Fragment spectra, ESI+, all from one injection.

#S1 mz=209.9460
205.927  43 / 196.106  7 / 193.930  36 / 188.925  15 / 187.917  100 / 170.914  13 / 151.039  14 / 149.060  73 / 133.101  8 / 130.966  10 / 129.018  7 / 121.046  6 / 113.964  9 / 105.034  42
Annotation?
Likely inorganic or metal-containing ion. Retention time: 28 s.

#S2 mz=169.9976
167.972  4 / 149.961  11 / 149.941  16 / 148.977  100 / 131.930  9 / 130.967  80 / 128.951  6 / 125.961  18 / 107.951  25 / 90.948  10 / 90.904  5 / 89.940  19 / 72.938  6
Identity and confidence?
Likely inorganic or metal-containing ion. Retention time: 36 s.

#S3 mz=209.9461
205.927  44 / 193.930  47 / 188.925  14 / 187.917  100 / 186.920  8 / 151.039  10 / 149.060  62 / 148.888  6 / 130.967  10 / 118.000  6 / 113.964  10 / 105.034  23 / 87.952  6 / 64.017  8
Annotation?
Likely inorganic or metal-containing ion. Retention time: 118 s.

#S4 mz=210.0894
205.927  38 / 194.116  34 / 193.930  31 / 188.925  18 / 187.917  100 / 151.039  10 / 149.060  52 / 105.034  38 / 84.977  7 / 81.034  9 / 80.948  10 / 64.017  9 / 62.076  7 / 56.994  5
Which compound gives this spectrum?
Unknown. Retention time: 138 s.

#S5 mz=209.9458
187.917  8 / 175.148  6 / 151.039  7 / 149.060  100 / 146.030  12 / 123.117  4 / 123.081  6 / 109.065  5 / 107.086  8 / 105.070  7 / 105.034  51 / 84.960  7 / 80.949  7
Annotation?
No annotation. Retention time: 191 s.

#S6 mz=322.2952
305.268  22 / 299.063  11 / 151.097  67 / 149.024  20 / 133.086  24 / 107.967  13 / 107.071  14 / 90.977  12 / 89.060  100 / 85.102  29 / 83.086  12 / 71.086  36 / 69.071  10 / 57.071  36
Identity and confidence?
[M+NH4]+ of C17H36O4; a weak lead is 2-[2-(2-undecoxyethoxy)ethoxy]ethanol, CCCCCCCCCCCOCCOCCOCCO or something close to it. Class: Organooxygen compounds. Retention time: 345 s.
Assigned peaks: 151.097 = C6H15O4+ | 107.071 = C4H11O3+ | 85.102 = C6H13+ | 83.086 = C6H11+ | 71.086 = C5H11+ | 69.071 = C5H9+ | 57.071 = C4H9+
Ranked candidates for C17H36O4 [M+NH4]+: 2-[2-(2-undecoxyethoxy)ethoxy]ethanol, CCCCCCCCCCCOCCOCCOCCO (0.70) | not listed (0.30)

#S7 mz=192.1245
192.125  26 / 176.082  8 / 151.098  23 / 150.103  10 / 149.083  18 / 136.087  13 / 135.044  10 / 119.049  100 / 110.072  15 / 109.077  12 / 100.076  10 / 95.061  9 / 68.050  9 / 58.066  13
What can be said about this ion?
Ion formula probably C9H14N5+. Retention time: 442 s.

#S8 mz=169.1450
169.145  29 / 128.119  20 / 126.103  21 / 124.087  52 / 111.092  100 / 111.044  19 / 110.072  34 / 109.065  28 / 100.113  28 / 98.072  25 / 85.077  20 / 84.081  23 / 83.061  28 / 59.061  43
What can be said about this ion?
Ion C8H17N4+, likely [M+H]+ of C8H16N4; structure open. Retention time: 443 s.
Assigned peaks: 169.145 = precursor | 128.119 = C6H14N3+ (C2H3N lost) | 126.103 = C6H12N3+ (C2H5N lost) | 124.087 = C6H10N3+ (C2H7N lost) | 111.092 = C6H11N2+ (C2H6N2 lost) | 110.072 = C5H8N3+ (C3H9N lost) | 100.113 = C6H14N+ (C2H3N3 lost) | 98.072 = C4H8N3+ (C4H9N lost) | 85.077 = C4H9N2+ (C4H8N2 lost) | 84.081 = C5H10N+ (C3H7N3 lost) | 83.061 = C4H7N2+ (C4H10N2 lost) | 59.061 = C2H7N2+

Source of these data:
MS platform: Q Exactive
Study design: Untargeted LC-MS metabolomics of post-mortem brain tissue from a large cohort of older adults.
Run type: blank
Study: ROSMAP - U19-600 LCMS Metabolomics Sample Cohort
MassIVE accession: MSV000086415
